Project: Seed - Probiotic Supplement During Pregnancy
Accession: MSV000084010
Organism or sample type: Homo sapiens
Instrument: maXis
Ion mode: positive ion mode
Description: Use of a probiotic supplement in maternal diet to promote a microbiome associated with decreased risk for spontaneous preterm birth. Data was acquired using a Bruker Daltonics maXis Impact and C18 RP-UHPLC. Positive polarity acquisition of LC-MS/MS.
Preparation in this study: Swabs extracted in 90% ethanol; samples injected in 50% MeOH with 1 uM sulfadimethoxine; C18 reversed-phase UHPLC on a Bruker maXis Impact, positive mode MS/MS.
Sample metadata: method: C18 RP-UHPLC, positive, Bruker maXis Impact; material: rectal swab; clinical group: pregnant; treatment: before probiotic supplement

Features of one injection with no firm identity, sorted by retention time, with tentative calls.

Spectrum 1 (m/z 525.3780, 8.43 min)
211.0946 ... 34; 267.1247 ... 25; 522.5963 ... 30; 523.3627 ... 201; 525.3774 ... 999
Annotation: Ion C28H54NaO7+, likely [M+Na]+ of C28H54O7; structure open.

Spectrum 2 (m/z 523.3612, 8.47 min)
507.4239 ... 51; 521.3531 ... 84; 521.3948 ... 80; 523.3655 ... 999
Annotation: The ion is C28H52NaO7+. This scan alone may not settle the call.

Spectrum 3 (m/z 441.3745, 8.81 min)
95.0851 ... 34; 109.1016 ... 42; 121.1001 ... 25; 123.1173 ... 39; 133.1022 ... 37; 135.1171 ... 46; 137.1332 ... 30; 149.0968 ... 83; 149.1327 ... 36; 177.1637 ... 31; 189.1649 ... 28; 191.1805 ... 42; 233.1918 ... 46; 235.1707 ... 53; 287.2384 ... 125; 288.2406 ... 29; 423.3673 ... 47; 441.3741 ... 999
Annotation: The ion is C30H49O2+. This scan alone may not settle the call.
Fragment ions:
- 95.0851 = C7H11+
- 109.1016 = C8H13+
- 121.1001 = C9H13+
- 123.1173 = C9H15+
- 133.1022 = C10H13+
- 135.1171 = C10H15+
- 137.1332 = C10H17+
- 149.0968 = C10H13O+
- 149.1327 = C11H17+
- 177.1637 = C13H21+
- 189.1649 = C14H21+
- 191.1805 = C14H23+
- 233.1918 = C16H25O+
- 235.1707 = C15H23O2+
- 287.2384 = C20H31O+ (C10H18O lost)
- 423.3673 = C30H47O+ (H2O lost)
- 441.3741 = C30H49O2+ (precursor)
Possible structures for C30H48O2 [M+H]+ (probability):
- 11-oxo-alpha-amyrin, CC1CCC2(C)CCC3(C)C(=CC(=O)C4C5(C)CCC(O)C(C)(C)C5CCC43C)C2C1C: 30%
- 11-oxo-beta-amyrin, CC1(C)CCC2(C)CCC3(C)C(=CC(=O)C4C5(C)CCC(O)C(C)(C)C5CCC43C)C2C1: 10%
- none of these: 60%

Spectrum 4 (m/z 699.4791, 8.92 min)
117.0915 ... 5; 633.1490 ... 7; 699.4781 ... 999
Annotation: Best ion formula, uncertain: C40H68NaO8+. This scan alone may not settle the call.

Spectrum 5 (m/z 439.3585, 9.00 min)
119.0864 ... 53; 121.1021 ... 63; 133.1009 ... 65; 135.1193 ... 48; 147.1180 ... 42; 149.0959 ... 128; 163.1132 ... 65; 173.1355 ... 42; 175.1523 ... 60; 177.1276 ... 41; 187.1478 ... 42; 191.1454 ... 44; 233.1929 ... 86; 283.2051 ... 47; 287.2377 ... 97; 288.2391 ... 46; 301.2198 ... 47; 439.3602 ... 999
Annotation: Ion C30H47O2+, likely [M+H]+ of C30H46O2; structure open.
Fragment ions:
- 119.0864 = C9H11+
- 121.1021 = C9H13+
- 133.1009 = C10H13+
- 147.1180 = C11H15+
- 149.0959 = C10H13O+
- 163.1132 = C11H15O+
- 177.1276 = C12H17O+
- 187.1478 = C14H19+
- 191.1454 = C13H19O+
- 233.1929 = C16H25O+
- 283.2051 = C20H27O+ (C10H20O lost)
- 287.2377 = C20H31O+ (C10H16O lost)
- 301.2198 = C20H29O2+ (C10H18 lost)
- 439.3602 = C30H47O2+ (precursor)
Possible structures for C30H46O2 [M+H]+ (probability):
- CC1(C)C=C2C3CC(=O)C4C5(C)CCC(=O)C(C)(C)C5CCC4(C)C3(C)CCC2(C)CC1: 11%
- CC1(CO)CCC2(C)CCC3(C)C(=CC(=O)C4C5(C)CC=CC(C)(C)C5CCC43C)C2C1: 7%
- CC1CCC2(C)CCC3(C)C(=CC(=O)C4C5(C)CCC(=O)C(C)(C)C5CCC43C)C2C1C: 5%
- none of these: 77%

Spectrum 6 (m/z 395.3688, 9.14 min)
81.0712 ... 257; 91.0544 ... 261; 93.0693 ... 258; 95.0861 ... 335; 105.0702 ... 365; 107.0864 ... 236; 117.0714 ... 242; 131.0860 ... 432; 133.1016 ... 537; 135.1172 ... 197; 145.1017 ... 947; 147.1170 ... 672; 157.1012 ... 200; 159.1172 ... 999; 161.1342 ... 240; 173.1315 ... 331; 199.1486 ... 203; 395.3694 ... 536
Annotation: Best ion formula, uncertain: C29H47+. Class: Steroids and steroid derivatives.
Fragment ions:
- 81.0712 = C6H9+
- 91.0544 = C7H7+
- 93.0693 = C7H9+
- 95.0861 = C7H11+
- 105.0702 = C8H9+
- 107.0864 = C8H11+
- 117.0714 = C9H9+
- 131.0860 = C10H11+
- 133.1016 = C10H13+
- 135.1172 = C10H15+
- 145.1017 = C11H13+
- 147.1170 = C11H15+
- 157.1012 = C12H13+
- 159.1172 = C12H15+
- 161.1342 = C12H17+
- 173.1315 = C13H17+
- 199.1486 = C15H19+ (C14H28 lost)
- 395.3694 = C29H47+ (precursor)
Possible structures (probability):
- Ikshusterol, CCC(CCC(C)C1CCC2C3C(O)C=C4CC(O)CCC4(C)C3CCC12C)C(C)C as [M+H-2H2O]+: 19%
- Stigmast-4-ene-3,6-diol, CCC(CCC(C)C1CCC2C3CC(O)C4=CC(O)CCC4(C)C3CCC12C)C(C)C as [M+H-2H2O]+: 4%
- CCC(CCC(C)C1CCC2C3C=CC4=CC=CCC4(C)C3CCC12C)C(C)C as [M+H]+: 4%
- none of these: 73%

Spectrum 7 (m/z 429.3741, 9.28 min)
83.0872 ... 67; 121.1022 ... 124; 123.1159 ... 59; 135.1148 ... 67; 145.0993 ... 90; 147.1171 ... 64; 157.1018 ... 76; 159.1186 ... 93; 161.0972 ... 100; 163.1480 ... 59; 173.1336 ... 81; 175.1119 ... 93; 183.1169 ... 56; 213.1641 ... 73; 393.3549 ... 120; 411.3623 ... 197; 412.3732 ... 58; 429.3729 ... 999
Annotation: Ion C29H49O2+, likely [M+H]+ of C29H48O2; structure open.
Fragment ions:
- 83.0872 = C6H11+
- 121.1022 = C9H13+
- 123.1159 = C9H15+
- 147.1171 = C11H15+
- 157.1018 = C12H13+
- 159.1186 = C12H15+
- 161.0972 = C11H13O+
- 163.1480 = C12H19+
- 173.1336 = C13H17+
- 175.1119 = C12H15O+
- 183.1169 = C14H15+
- 213.1641 = C16H21+
- 393.3549 = C29H45+ (2 H2O lost)
- 411.3623 = C29H47O+ (H2O lost)
- 429.3729 = C29H49O2+ (precursor)
Possible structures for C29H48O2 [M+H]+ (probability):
- CCC(CCC(C)C1CCC2C3C(=O)C=C4CC(O)CCC4(C)C3CCC12C)C(C)C: 15%
- Stigmastane-3,6-dione, CCC(CCC(C)C1CCC2C3CC(=O)C4CC(=O)CCC4(C)C3CCC12C)C(C)C: 13%
- CCC(CCC(C)C1CCC2C3C(C=O)=C4CC(O)CCC4(C)C3CCC12C)C(C)C: 11%
- CCC(CCC(C)C1CCC2C3CCC45OC4C(=O)CCC5(C)C3CCC12C)C(C)C: 4%
- none of these: 57%

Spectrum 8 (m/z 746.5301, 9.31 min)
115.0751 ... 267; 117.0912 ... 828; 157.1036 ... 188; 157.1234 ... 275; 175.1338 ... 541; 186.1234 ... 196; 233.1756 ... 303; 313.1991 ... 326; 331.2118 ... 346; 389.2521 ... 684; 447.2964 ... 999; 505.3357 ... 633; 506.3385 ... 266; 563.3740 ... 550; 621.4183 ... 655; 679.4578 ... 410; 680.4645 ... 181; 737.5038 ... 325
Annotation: Formula candidates: C40H77NO9P+, score 0.09. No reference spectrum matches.

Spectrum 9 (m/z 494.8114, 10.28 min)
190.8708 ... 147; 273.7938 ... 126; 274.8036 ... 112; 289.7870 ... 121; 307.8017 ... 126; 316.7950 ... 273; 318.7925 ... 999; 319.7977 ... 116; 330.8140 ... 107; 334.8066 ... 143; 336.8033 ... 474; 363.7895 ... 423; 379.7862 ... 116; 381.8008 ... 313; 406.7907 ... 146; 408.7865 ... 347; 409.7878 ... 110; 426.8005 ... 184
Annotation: Reads as inorganic or metal-containing ion.

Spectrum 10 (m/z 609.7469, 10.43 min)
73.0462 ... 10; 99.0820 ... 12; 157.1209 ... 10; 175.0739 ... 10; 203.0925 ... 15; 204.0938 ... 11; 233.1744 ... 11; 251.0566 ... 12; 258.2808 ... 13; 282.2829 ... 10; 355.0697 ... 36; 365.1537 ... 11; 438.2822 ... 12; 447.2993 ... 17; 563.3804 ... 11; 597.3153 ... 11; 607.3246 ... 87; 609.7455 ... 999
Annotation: Reads as siloxane background ion. This scan alone may not settle the call.

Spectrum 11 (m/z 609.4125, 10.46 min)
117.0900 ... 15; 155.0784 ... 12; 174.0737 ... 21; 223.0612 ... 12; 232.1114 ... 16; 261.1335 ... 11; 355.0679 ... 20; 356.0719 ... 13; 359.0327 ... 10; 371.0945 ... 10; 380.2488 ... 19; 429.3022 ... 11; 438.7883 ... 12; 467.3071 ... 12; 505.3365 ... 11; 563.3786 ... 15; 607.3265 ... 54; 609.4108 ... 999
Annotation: Reads as siloxane background ion. This scan alone may not settle the call.

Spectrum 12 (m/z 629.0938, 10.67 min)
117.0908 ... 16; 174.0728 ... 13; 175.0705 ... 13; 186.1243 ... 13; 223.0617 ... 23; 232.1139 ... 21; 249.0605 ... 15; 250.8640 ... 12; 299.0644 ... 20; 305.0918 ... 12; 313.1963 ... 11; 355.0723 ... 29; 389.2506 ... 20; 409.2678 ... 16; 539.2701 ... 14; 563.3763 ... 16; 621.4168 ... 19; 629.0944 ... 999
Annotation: Reads as siloxane background ion. This scan alone may not settle the call.

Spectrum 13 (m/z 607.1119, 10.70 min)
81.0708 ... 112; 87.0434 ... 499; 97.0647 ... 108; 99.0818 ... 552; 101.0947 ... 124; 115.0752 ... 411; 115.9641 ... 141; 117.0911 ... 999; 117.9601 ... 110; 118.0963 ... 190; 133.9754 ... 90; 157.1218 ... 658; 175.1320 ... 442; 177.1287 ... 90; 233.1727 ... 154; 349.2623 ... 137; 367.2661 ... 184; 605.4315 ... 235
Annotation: Fragments with one fitting formula: 87.0434 C4H7O2+, 81.0708 C6H9+. No confident formula. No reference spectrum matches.

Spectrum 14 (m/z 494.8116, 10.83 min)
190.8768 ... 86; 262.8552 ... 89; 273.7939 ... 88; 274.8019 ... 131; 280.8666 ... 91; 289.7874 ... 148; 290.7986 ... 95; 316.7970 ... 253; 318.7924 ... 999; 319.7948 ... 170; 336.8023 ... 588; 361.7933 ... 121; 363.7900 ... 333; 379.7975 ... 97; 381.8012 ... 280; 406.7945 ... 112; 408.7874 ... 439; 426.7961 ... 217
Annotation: Reads as inorganic or metal-containing ion.

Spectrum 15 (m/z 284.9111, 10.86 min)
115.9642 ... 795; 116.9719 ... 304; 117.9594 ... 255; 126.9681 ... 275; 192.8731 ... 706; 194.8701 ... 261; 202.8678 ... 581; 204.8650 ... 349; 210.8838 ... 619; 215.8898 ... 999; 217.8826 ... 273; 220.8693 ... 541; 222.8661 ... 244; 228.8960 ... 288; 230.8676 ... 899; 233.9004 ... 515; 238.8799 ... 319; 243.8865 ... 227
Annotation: Reads as inorganic or metal-containing ion.

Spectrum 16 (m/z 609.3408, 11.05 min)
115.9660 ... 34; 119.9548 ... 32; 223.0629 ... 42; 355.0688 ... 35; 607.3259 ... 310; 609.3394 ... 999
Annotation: Best ion formula, uncertain: C34H50NaO8+. This scan alone may not settle the call.

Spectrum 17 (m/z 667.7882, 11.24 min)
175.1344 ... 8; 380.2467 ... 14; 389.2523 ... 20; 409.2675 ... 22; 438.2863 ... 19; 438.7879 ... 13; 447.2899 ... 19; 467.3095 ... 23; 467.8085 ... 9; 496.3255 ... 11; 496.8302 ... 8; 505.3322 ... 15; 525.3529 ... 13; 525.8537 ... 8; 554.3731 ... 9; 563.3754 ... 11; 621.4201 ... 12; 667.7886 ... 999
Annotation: Reads as inorganic or metal-containing ion. This scan alone may not settle the call.

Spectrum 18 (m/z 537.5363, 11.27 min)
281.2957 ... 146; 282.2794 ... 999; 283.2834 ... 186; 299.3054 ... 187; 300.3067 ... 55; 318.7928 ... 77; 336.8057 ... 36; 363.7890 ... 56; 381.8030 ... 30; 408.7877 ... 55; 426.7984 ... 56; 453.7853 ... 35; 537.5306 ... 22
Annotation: [M+H]+ of C34H68N2O2; a weak lead is N-[2-(hexadecanoylamino)ethyl]hexadecanamide, CCCCCCCCCCCCCCCC(=O)NCCNC(=O)CCCCCCCCCCCCCCC or something close to it. Class: Fatty Acyls.
Fragment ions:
- 281.2957 = C18H37N2+
- 282.2794 = C18H36NO+
- 299.3054 = C18H39N2O+
- 537.5306 = C34H69N2O2+ (precursor)
Possible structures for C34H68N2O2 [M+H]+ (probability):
- N-[2-(hexadecanoylamino)ethyl]hexadecanamide, CCCCCCCCCCCCCCCC(=O)NCCNC(=O)CCCCCCCCCCCCCCC: 66%
- none of these: 34%

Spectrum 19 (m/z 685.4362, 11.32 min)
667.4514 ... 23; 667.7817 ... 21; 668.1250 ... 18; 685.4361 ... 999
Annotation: Best ion formula, uncertain: C42H63NaO4P+. This ion alone may not settle the call.

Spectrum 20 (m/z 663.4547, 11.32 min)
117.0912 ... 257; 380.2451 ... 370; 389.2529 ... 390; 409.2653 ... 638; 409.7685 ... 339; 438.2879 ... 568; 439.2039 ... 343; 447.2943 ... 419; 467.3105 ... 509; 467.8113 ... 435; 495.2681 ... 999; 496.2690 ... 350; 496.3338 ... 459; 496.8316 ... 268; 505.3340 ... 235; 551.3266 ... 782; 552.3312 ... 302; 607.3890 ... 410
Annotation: Likely Tris(2,4-di-tert-butylphenyl)phosphate, CC(C)(C)c1ccc(OP(=O)(Oc2ccc(C(C)(C)C)cc2C(C)(C)C)Oc2ccc(C(C)(C)C)cc2C(C)(C)C)c(C(C)(C)C)c1 or a close isomer (C42H63O4P, [M+H]+).
Fragment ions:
- 439.2039 = C26H32O4P+
- 495.2681 = C30H40O4P+ (C12H24 lost)
- 551.3266 = C34H48O4P+ (C8H16 lost)
- 607.3890 = C38H56O4P+ (C4H8 lost)
Possible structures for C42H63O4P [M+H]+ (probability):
- Tris(2,4-di-tert-butylphenyl)phosphate, CC(C)(C)c1ccc(OP(=O)(Oc2ccc(C(C)(C)C)cc2C(C)(C)C)Oc2ccc(C(C)(C)C)cc2C(C)(C)C)c(C(C)(C)C)c1: 48%
- tris(2,6-ditert-butylphenyl) phosphate, CC(C)(C)c1cccc(C(C)(C)C)c1OP(=O)(Oc1c(C(C)(C)C)cccc1C(C)(C)C)Oc1c(C(C)(C)C)cccc1C(C)(C)C: 4%
- tris(3,5-ditert-butylphenyl) phosphate, CC(C)(C)c1cc(OP(=O)(Oc2cc(C(C)(C)C)cc(C(C)(C)C)c2)Oc2cc(C(C)(C)C)cc(C(C)(C)C)c2)cc(C(C)(C)C)c1: 3%
- none of these: 45%

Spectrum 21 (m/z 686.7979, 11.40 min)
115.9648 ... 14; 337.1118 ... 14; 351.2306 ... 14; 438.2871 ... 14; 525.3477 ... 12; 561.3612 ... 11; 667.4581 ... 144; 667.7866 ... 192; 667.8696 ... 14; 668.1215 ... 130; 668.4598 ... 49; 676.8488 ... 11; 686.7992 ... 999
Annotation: Reads as inorganic or metal-containing ion. This scan alone may not settle the call.

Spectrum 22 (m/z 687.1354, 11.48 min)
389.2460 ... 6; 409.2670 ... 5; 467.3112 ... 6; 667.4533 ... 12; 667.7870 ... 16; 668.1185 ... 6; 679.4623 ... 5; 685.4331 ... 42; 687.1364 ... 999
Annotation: Reads as inorganic or metal-containing ion. This scan alone may not settle the call.

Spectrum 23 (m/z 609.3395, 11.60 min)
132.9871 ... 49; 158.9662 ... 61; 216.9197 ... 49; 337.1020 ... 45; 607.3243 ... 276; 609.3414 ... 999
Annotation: Best ion formula, uncertain: C34H50NaO8+. This scan alone may not settle the call.

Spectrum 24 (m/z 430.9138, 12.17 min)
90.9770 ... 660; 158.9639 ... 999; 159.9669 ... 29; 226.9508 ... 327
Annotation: Reads as inorganic or metal-containing ion.

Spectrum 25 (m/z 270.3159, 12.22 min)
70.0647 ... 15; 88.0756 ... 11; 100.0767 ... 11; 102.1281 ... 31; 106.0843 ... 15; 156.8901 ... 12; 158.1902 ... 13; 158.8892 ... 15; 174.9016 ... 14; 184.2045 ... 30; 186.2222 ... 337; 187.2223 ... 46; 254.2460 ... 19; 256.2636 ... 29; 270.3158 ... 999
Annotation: The ion is C18H40N+. Class: Organonitrogen compounds. This scan alone may not settle the call.
Fragment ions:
- 102.1281 = C6H16N+ (C12H24 lost)
- 184.2045 = C12H26N+ (C6H14 lost)
- 186.2222 = C12H28N+ (C6H12 lost)
- 270.3158 = C18H40N+ (precursor)
